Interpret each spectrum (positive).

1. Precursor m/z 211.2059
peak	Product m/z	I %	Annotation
1	81.074	21
2	83.084	37	C6H11+
3	85.062	17
4	85.102	100	C6H13+
5	95.086	62	C7H11+
6	109.103	14
7	110.107	4
8	111.117	13	C8H15+
9	123.101	12
10	123.117	17	C9H15+
11	137.139	19
12	141.105	15
13	155.158	21
14	169.076	10
15	183.155	8
16	185.161	11
17	211.202	10
Call: Ion formula probably C14H27O+. Confidence 0.79. RT 7.0 min.
Ranked candidates for C14H26O [M+H]+: 7E-Tetradecen-2-one, CCCCCCC=CCCCCC(C)=O, p=9% | tetradec-13-en-2-one, C=CCCCCCCCCCCC(C)=O, p=6% | something else, p=85%

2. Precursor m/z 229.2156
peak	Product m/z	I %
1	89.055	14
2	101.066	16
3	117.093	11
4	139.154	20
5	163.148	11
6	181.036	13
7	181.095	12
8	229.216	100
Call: Ion formula probably C14H29O2+. RT 7.0 min.

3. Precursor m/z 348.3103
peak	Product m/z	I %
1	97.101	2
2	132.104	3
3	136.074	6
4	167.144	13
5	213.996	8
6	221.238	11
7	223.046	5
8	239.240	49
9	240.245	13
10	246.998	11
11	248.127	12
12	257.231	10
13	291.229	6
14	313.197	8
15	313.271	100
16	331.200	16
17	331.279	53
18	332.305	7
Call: Composition C19H42NO4+; not identified further. This scan alone may not settle the call. RT 7.2 min.

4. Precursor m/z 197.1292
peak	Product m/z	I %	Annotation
1	113.069	9	C5H9N2O+
2	114.123	2
3	141.138	8	C8H17N2+
4	169.140	13
5	197.128	100	C10H17N2O2+ (precursor)
Call: Ion C10H17N2O2+, likely [M+H]+ of C10H16N2O2; structure open. This scan alone may not settle the call. Confidence 0.76. RT 7.3 min.

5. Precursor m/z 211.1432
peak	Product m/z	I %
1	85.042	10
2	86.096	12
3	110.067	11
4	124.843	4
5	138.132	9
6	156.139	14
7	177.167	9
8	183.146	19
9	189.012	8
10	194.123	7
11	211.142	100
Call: Ion C11H19N2O2+, likely [M+H]+ of C11H18N2O2; structure open. RT 7.4 min.

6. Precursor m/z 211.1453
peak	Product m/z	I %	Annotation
1	86.095	13	C5H12N+
2	123.041	4
3	169.066	15
4	183.149	12	C10H19N2O+
5	211.146	100	C11H19N2O2+ (precursor)
Call: Ion formula probably C11H19N2O2+. Confidence 0.54. RT 7.5 min.
Ranked candidates for C11H18N2O2 [M+H]+: Cyclo(proline-leucine), CC(C)CC1NC(=O)C2CCCN2C1=O, p=36% | something else, p=64%

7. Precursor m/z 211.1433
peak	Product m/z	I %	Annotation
1	105.033	9	C7H5O+
2	109.075	12	C6H9N2+
3	183.153	9
4	211.141	100	C11H19N2O2+ (precursor)
Call: Ion C11H19N2O2+, likely [M+H]+ of C11H18N2O2; structure open. Confidence 0.76. RT 7.6 min.
Ranked candidates for C11H18N2O2 [M+H]+: Cyclo(proline-leucine), CC(C)CC1NC(=O)C2CCCN2C1=O, p=22% | something else, p=78%

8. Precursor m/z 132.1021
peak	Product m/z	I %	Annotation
1	86.096	32	C5H12N+
2	103.056	15
3	132.101	100	C6H14NO2+ (precursor)
Call: [M+H]+ of C6H13NO2; a weak lead is Leucine, CC(C)CC(N)C(=O)O or something close to it. Confidence 0.60. RT 7.6 min.
Ranked candidates for C6H13NO2 [M+H]+: Leucine, CC(C)CC(N)C(=O)O, p=30% | Isoleucine, CCC(C)C(N)C(=O)O, p=5% | something else, p=65%

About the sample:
Source given for the study: Staphylococcus
MS platform: maXis
Extract: methanol
Setting: healthy human skin isolate
Material: bacterial culture supernatant extract
Medium: Tryptic Soy Broth
Dataset: Staphylococcus healthy skin isolates
